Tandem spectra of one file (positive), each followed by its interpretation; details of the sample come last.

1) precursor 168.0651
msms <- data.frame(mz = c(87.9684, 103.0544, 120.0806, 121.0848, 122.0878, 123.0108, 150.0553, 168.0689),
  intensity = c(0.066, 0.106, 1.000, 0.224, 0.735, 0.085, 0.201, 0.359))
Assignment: Tentative composition C8H10NO3+. The spectrum may be mixed. tR 4.9 min. Energy setting: 50.

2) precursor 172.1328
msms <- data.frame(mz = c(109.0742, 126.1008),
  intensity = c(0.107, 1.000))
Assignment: Ion formula C9H18NO2+; adduct and structure open. This scan alone may not settle the call. Some main peaks are unassigned, so the spectrum may be mixed. The spectrum may be mixed. tR 4.9 min. Energy setting: 50.

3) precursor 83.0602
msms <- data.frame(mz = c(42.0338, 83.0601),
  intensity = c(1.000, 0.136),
  assignment = c("C2H4N+", "C4H7N2+ (precursor)"))
Assignment: Ion formula C4H7N2+; adduct and structure open. This scan alone may not settle the call. tR 4.9 min. Energy setting: 50.

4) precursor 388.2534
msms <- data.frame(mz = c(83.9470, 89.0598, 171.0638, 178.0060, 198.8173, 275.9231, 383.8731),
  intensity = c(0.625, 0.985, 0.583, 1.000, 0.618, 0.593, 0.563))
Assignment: Tentative composition C16H38NO9+. This scan alone may not settle the call. tR 4.8 min. Energy setting: 50.

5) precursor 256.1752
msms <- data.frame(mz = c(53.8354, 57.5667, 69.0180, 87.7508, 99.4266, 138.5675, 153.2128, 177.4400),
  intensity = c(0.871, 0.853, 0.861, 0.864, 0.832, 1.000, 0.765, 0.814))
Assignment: Tentative composition C10H26NO6+. This scan alone may not settle the call. Some main peaks are unassigned, so the spectrum may be mixed. tR 4.9 min. Energy setting: 50.

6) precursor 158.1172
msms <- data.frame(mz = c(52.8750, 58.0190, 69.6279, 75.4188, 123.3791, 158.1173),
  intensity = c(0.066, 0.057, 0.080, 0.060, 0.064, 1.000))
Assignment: Ion formula C8H16NO2+; adduct and structure open. This scan alone may not settle the call. tR 4.9 min. Energy setting: 50.

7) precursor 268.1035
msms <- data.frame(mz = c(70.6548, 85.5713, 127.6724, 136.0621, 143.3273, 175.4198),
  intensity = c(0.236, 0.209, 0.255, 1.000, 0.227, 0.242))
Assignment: Ion formula C10H14N5O4+; adduct and structure open. This scan alone may not settle the call. Some main peaks are unassigned, so the spectrum may be mixed. tR 4.9 min. Energy setting: 50.

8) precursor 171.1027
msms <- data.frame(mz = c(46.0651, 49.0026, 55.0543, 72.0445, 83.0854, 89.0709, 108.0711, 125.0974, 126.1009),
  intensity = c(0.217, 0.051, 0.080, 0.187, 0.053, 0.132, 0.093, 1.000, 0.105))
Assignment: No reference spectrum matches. No confident formula. Mass differences fit CH2O2 to 125.0974. By mass alone: 83.0854 C6H11+, 55.0543 C4H7+. tR 4.9 min. Energy setting: 50.

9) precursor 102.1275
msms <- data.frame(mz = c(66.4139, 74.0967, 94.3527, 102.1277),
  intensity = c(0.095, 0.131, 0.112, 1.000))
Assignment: Ion formula C6H16N+; adduct and structure open. This scan alone may not settle the call. tR 4.9 min. Energy setting: 50.

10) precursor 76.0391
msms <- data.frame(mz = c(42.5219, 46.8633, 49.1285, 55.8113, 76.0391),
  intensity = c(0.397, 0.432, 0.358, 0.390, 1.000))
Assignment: Ion formula C2H6NO2+; adduct and structure open. This scan alone may not settle the call. Some main peaks are unassigned, so the spectrum may be mixed. tR 4.8 min. Energy setting: 50.

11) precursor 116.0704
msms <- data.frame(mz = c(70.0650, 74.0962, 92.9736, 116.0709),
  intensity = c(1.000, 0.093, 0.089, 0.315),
  assignment = c("C4H8N+", NA, NA, "C5H10NO2+ (precursor)"))
Assignment: Likely formula C5H9NO2 ([M+H]+, ion C5H10NO2+). tR 4.8 min. Energy setting: 50.
Candidates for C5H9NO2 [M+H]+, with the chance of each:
- 0.37 Proline, O=C(O)C1CCCN1
- 0.63 not listed

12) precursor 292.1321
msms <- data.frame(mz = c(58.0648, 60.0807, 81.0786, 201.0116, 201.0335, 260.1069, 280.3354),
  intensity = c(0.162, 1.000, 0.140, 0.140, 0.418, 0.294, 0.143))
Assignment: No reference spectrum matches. Tentative formulas, best first: C19H18NO2+, score 0.27. Mass differences fit CH4O to 260.1069. By mass alone: 60.0807 C3H10N+, 58.0648 C3H8N+. tR 4.8 min. Energy setting: 50.

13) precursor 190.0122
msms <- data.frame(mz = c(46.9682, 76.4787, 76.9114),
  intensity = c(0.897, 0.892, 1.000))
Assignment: Ion formula C5H5KN5O+; adduct and structure open. This ion alone may not settle the call. Some main peaks are unassigned, so the spectrum may be mixed. tR 4.9 min. Energy setting: 50.

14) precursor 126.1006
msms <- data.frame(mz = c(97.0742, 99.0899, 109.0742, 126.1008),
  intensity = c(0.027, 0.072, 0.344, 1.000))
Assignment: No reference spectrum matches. No confident formula. Mass differences fit NH3 to 109.0742, HCN to 99.0899. tR 4.9 min. Energy setting: 50.

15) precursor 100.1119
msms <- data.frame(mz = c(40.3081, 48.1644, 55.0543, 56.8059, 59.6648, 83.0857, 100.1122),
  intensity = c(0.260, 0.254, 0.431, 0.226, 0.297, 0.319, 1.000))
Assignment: Ion formula C6H14N+; adduct and structure open. tR 4.8 min. Energy setting: 50.

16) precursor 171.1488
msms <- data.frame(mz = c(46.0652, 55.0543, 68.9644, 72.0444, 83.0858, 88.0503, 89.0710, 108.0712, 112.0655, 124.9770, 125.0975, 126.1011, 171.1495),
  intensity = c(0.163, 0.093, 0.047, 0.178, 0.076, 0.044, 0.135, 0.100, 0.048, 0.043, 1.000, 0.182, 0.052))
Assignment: Ion formula C9H19N2O+; adduct and structure open. This scan alone may not settle the call. The spectrum may be mixed. tR 4.9 min. Energy setting: 50.

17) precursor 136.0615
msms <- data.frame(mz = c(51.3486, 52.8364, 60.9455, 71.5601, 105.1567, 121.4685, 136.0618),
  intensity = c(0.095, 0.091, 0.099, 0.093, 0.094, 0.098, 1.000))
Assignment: Ion formula C5H6N5+; adduct and structure open. This scan alone may not settle the call. tR 4.8 min. Energy setting: 50.

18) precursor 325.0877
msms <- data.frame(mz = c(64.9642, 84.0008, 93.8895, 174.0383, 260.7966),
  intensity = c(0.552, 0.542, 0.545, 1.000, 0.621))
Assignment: Ion formula C10H10N10NaO2+; adduct and structure open. This ion alone may not settle the call. Some main peaks are unassigned, so the spectrum may be mixed. tR 4.8 min. Energy setting: 50.

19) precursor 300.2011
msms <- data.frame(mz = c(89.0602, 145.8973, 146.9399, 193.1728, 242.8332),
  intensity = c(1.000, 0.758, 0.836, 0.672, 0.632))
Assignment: Tentative composition C12H30NO7+. This ion alone may not settle the call. Some main peaks are unassigned, so the spectrum may be mixed. tR 4.9 min. Energy setting: 50.

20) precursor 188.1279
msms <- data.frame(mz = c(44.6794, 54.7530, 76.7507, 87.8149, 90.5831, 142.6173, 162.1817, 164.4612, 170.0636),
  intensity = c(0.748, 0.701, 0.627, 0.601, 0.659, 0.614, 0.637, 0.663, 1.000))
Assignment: Ion formula C9H18NO3+; adduct and structure open. This scan alone may not settle the call. Some main peaks are unassigned, so the spectrum may be mixed. tR 4.9 min. Energy setting: 50.

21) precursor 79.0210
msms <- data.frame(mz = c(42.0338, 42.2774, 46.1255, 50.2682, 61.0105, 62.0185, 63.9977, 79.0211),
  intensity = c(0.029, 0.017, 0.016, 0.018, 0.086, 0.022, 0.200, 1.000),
  assignment = c(NA, NA, NA, NA, "C2H5S+", NA, NA, "C2H7OS+ (precursor)"))
Assignment: Likely Dimethyl sulfoxide, C[S+](C)[O-] (C2H6OS, [M+H]+). tR 4.9 min. Energy setting: 50.
Candidates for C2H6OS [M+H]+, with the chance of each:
- 0.90 Dimethyl sulfoxide, C[S+](C)[O-]
- 0.10 not listed

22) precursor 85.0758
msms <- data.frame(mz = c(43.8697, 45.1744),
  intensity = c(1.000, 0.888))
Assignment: Ion formula C4H9N2+; adduct and structure open. This scan alone may not settle the call. The spectrum may be mixed. tR 4.9 min. Energy setting: 50.

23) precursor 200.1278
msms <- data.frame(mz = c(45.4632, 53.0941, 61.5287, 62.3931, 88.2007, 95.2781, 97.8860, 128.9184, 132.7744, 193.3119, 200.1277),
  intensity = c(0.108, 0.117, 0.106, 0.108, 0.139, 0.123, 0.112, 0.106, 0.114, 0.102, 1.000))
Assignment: Ion formula C10H18NO3+; adduct and structure open. This scan alone may not settle the call. Some main peaks are unassigned, so the spectrum may be mixed. tR 4.8 min. Energy setting: 50.

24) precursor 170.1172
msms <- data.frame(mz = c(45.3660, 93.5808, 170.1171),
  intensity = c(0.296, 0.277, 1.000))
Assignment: Ion formula C9H16NO2+; adduct and structure open. This scan alone may not settle the call. tR 4.9 min. Energy setting: 50.

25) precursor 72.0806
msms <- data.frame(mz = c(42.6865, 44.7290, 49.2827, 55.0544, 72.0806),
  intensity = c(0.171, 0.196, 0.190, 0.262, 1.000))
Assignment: Ion formula C4H10N+; adduct and structure open. This scan alone may not settle the call. tR 4.9 min. Energy setting: 50.

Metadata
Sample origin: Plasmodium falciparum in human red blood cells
MS platform: Thermo Orbitrap Exploris 240
Material: red blood cells
Strain: PfD7-GFP
Treatment: vehicle (DMSO)
Health: infected
Time: 12 h
Run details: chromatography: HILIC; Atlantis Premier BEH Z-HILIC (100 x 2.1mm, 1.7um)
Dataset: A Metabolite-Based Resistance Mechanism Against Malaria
